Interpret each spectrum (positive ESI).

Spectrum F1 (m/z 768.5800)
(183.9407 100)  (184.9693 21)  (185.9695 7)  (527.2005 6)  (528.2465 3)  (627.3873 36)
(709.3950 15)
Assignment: Tentative composition C44H81NO7P+. What was isolated is the M+2 isotope of that ion. Eluted at 1188 s.

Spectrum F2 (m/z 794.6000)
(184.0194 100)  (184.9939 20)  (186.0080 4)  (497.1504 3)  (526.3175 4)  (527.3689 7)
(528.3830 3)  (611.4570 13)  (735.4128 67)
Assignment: Tentative composition C46H85NO7P+. This scan alone may not settle the call. Some main peaks are unassigned, so the spectrum may be mixed. Eluted at 1190 s.

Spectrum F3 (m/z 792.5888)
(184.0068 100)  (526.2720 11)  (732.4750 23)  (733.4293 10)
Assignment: Tentative composition C46H83NO7P+. Confidence 0.75. Eluted at 1192 s.

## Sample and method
Sample origin: Homo sapiens
Mass spectrometer: LTQ Velos ETD
Study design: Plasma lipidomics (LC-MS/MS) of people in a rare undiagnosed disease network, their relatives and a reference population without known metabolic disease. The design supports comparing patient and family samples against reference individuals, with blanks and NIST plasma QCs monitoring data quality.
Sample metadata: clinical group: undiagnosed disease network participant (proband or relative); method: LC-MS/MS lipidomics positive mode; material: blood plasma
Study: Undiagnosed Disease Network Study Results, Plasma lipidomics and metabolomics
